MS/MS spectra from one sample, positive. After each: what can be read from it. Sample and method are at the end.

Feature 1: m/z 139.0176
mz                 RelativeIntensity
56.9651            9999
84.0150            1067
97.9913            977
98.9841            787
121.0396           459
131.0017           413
Likely calcium adduct ion: CaC4H7N2O+. Estimated probability 0.92. Retention 190 s.

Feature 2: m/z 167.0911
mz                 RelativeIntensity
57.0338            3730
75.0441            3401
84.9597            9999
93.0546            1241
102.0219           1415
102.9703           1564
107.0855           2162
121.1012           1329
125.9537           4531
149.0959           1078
Likely formula C6H14O5 ([M+H]+, ion C6H15O5+). Much of the strong signal is not assigned to this ion. Retention 191 s.

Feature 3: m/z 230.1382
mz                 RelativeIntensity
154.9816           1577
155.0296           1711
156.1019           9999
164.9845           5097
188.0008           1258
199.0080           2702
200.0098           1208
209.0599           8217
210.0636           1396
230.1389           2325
Ion formula C11H20NO4+; adduct and structure open. This scan alone may not settle the call. Much of the strong signal is not assigned to this ion. Retention 192 s.

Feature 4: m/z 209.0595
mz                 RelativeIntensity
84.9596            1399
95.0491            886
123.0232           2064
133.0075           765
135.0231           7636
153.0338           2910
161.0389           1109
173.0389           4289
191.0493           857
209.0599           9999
Likely calcium adduct ion: CaC8H13N2O2+. This scan alone may not settle the call. Estimated probability 0.81. Retention 193 s.

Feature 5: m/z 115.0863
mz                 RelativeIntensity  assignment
56.0498            271                C3H6N+ (C2H5NO lost)
58.0654            2184               C3H8N+ (C2H3NO lost)
87.0917            1374               C4H11N2+ (CO lost)
115.0866           9999               precursor
Tentatively 1,3-Dimethyl-2-imidazolidinone, CN1CCN(C)C1=O (C5H10N2O, [M+H]+). Estimated probability 0.68. Retention 196 s.
Candidates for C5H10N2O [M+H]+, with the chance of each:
1,3-Dimethyl-2-imidazolidinone, CN1CCN(C)C1=O (0.68)
1-methylpiperazin-2-one, CN1CCNCC1=O (0.07)
other (0.25)

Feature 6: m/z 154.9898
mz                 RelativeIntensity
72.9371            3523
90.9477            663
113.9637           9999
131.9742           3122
Likely inorganic or metal-containing ion. Estimated probability 0.80. Retention 197 s.

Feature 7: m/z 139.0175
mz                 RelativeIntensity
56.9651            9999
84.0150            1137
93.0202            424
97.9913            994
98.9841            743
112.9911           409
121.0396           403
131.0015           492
Likely calcium adduct ion: CaC4H7N2O+. Estimated probability 0.92. Retention 199 s.

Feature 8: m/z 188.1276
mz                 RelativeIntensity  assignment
97.1011            1686               C7H13+ (C2H5NO3 lost)
107.0855           2693               C8H11+ (CH7NO3 lost)
113.9637           1738
125.0961           3120               C8H13O+ (CH5NO2 lost)
135.0802           2101               C9H11O+ (2 H2O + NH3 lost)
142.1225           1887               C8H16NO+ (CH2O2 lost)
146.0600           4001
153.0911           2154               C9H13O2+ (H2O + NH3 lost)
164.9845           9018
170.1175           9999               C9H16NO2+ (H2O lost)
Likely formula C9H17NO3 ([M+H]+, ion C9H18NO3+). Estimated probability 0.90. Retention 199 s.
Candidates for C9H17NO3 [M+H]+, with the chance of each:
9-amino-9-oxononanoic acid, NC(=O)CCCCCCCC(=O)O (0.48)
8-amino-7-oxononanoic acid, CC(N)C(=O)CCCCCC(=O)O (0.07)
other (0.45)

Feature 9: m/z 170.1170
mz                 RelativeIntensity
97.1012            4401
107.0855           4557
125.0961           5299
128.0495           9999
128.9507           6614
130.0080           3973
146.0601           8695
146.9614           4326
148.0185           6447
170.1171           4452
Ion formula probably C9H16NO2+. Retention 200 s.

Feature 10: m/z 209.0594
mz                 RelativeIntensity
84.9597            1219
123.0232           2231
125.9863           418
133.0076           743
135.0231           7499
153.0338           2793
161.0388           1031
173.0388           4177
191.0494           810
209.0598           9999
Likely calcium adduct ion: CaC8H13N2O2+. This scan alone may not settle the call. Estimated probability 0.81. Retention 200 s.

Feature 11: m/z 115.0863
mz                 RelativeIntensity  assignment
56.0498            266                C3H6N+ (C2H5NO lost)
58.0654            2176               C3H8N+ (C2H3NO lost)
87.0917            1368               C4H11N2+ (CO lost)
115.0865           9999               precursor
Tentatively 1,3-Dimethyl-2-imidazolidinone, CN1CCN(C)C1=O (C5H10N2O, [M+H]+). Estimated probability 0.68. Retention 202 s.
Candidates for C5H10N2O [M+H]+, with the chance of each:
1,3-Dimethyl-2-imidazolidinone, CN1CCN(C)C1=O (0.68)
1-methylpiperazin-2-one, CN1CCNCC1=O (0.07)
other (0.25)

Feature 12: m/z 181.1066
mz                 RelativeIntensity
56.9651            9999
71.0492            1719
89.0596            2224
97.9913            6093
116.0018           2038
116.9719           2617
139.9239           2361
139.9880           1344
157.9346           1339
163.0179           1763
Likely formula C7H16O5 ([M+H]+, ion C7H17O5+). Much of the strong signal is not assigned to this ion. Retention 202 s.

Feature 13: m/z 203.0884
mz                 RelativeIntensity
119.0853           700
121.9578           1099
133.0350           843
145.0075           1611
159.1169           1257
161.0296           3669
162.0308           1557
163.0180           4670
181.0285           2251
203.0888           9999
Ion formula probably C7H16NaO5+. This ion alone may not settle the call. Much of the strong signal is not assigned to this ion. Retention 202 s.

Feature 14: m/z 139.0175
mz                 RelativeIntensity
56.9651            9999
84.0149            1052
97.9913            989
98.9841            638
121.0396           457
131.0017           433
Likely calcium adduct ion: CaC4H7N2O+. Estimated probability 0.92. Retention 204 s.

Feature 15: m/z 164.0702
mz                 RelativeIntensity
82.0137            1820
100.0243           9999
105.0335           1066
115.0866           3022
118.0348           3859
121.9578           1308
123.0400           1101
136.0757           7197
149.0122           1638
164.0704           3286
Ion formula C9H10NO2+; adduct and structure open. This ion alone may not settle the call. Much of the strong signal is not assigned to this ion. Retention 205 s.

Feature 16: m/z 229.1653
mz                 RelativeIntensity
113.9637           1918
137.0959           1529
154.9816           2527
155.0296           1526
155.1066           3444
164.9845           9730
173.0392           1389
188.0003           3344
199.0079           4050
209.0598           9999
Ion formula probably C10H21N4O2+. The call may need more than this one scan. Much of the strong signal is not assigned to this ion. Retention 206 s.

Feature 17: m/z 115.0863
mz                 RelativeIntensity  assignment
56.0498            260                C3H6N+ (C2H5NO lost)
58.0654            2201               C3H8N+ (C2H3NO lost)
87.0917            1488               C4H11N2+ (CO lost)
115.0865           9999               precursor
Tentatively 1,3-Dimethyl-2-imidazolidinone, CN1CCN(C)C1=O (C5H10N2O, [M+H]+). Estimated probability 0.68. Retention 207 s.
Candidates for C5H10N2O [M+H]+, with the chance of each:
1,3-Dimethyl-2-imidazolidinone, CN1CCN(C)C1=O (0.68)
1-methylpiperazin-2-one, CN1CCNCC1=O (0.07)
other (0.25)

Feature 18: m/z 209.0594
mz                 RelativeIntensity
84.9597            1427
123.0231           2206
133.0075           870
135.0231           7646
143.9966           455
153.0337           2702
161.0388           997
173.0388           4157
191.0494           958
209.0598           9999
Mass differences fit H2O to 191.0494, 2 H2O to 173.0388. Formula candidates: C14H9O2+, score 0.84. Retention 207 s.

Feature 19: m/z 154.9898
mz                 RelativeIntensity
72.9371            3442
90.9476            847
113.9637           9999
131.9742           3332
Likely inorganic or metal-containing ion. Estimated probability 0.80. Retention 209 s.

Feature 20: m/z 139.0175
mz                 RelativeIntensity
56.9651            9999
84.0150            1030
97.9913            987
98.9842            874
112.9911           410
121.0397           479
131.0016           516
Likely calcium adduct ion: CaC4H7N2O+. Estimated probability 0.92. Retention 209 s.

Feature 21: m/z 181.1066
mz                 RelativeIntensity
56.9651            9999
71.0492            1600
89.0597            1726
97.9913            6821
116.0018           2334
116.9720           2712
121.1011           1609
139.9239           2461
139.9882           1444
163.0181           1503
Likely formula C7H16O5 ([M+H]+, ion C7H17O5+). Much of the strong signal is not assigned to this ion. Retention 210 s.

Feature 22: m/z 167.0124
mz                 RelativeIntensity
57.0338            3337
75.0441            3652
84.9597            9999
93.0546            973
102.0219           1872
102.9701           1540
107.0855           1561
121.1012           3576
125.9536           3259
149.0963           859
Likely inorganic or metal-containing ion. This scan alone may not settle the call. Estimated probability 0.78. Retention 210 s.

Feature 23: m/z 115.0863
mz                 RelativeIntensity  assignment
56.0498            281                C3H6N+ (C2H5NO lost)
58.0654            2095               C3H8N+ (C2H3NO lost)
87.0916            1459               C4H11N2+ (CO lost)
115.0865           9999               precursor
Tentatively 1,3-Dimethyl-2-imidazolidinone, CN1CCN(C)C1=O (C5H10N2O, [M+H]+). Estimated probability 0.68. Retention 212 s.
Candidates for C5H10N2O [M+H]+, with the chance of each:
1,3-Dimethyl-2-imidazolidinone, CN1CCN(C)C1=O (0.68)
1-methylpiperazin-2-one, CN1CCNCC1=O (0.07)
other (0.25)

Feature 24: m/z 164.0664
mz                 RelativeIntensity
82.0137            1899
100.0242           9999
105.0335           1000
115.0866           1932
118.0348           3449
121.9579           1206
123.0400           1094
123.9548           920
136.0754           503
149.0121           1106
No annotation. Retention 213 s.

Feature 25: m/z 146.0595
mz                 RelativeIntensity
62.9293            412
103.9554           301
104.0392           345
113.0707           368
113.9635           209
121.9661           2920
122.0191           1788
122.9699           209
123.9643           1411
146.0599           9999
Ion formula probably C9H8NO+. May be an in-source fragment. Retention 214 s.

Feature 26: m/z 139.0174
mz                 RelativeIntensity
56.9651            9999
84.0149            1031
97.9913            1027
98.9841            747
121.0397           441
Likely calcium adduct ion: CaC4H7N2O+. Estimated probability 0.92. Retention 216 s.

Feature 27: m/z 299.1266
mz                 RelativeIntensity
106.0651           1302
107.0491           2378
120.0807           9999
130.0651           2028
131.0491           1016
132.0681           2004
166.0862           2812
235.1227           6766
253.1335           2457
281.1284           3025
Small ions: 166.0862 C9H12NO2+, 130.0651 C9H8N+, 120.0807 C8H10N+, 107.0491 C7H7O+, 106.0651 C7H8N+. Possible markers: 130.0651 (indole methylene), 120.0807 (phenylalanine immonium). Retention 220 s.

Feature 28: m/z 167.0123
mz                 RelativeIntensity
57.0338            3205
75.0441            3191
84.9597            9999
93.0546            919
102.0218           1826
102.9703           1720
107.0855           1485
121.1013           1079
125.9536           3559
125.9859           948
Likely inorganic or metal-containing ion. This scan alone may not settle the call. Estimated probability 0.78. Retention 221 s.

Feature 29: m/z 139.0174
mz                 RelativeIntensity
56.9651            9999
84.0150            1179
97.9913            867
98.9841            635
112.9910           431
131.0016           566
Likely calcium adduct ion: CaC4H7N2O+. Estimated probability 0.92. Retention 222 s.

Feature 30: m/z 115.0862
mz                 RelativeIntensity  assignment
56.0498            302                C3H6N+ (C2H5NO lost)
58.0654            2148               C3H8N+ (C2H3NO lost)
87.0916            1439               C4H11N2+ (CO lost)
115.0865           9999               precursor
Tentatively 1,3-Dimethyl-2-imidazolidinone, CN1CCN(C)C1=O (C5H10N2O, [M+H]+). Estimated probability 0.68. Retention 223 s.
Candidates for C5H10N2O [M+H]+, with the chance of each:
1,3-Dimethyl-2-imidazolidinone, CN1CCN(C)C1=O (0.68)
1-methylpiperazin-2-one, CN1CCNCC1=O (0.07)
other (0.25)

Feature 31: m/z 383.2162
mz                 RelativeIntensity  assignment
126.0912           709                C7H12NO+
164.0707           965                C9H10NO2+
166.0863           697                C9H12NO2+
170.1175           1953               C9H16NO2+
194.0806           734                C10H12NO3+
208.0970           2856               C11H14NO3+
240.1227           9999               C12H18NO4+
258.1349           879
333.1804           677                C18H25N2O4+ (CH6O2 lost)
365.1915           925
Ion formula probably C19H31N2O6+. Estimated probability 0.68. Retention 225 s.

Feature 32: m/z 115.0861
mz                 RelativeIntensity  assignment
56.0498            259                C3H6N+ (C2H5NO lost)
58.0654            1998               C3H8N+ (C2H3NO lost)
87.0916            1376               C4H11N2+ (CO lost)
115.0865           9999               precursor
Tentatively 1,3-Dimethyl-2-imidazolidinone, CN1CCN(C)C1=O (C5H10N2O, [M+H]+). Estimated probability 0.68. Retention 228 s.
Candidates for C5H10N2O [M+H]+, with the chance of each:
1,3-Dimethyl-2-imidazolidinone, CN1CCN(C)C1=O (0.68)
1-methylpiperazin-2-one, CN1CCNCC1=O (0.07)
other (0.25)

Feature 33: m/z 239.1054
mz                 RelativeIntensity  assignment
107.0490           1687               C7H7O+
131.0491           1067               C9H7O+
145.0647           1965               C10H9O+ (C6H6O lost)
146.0725           1256               C10H10O+•
178.0461           1099
187.0514           2629
211.1115           798                C15H15O+ (CO lost)
221.0958           1148               C16H13O+ (H2O lost)
224.0829           934                C15H12O2+•
239.1063           9999               precursor
Ion formula C16H15O2+; adduct and structure open. Estimated probability 0.98. Retention 228 s.

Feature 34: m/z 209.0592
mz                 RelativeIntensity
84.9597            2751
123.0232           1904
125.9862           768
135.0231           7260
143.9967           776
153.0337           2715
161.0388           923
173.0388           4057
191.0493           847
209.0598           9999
Mass differences fit H2O to 191.0493, 2 H2O to 173.0388. Retention 230 s.

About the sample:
Source: Mandrillus sphinx
Instrument: Q Exactive
Study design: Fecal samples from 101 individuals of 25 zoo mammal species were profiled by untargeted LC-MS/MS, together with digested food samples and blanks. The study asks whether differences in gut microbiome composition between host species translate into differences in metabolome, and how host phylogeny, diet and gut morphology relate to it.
Extract: 50% methanol
Method: LC-MS/MS, Q Exactive, DDA
Material: feces
Data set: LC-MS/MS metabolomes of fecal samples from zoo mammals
Keywords: Feces
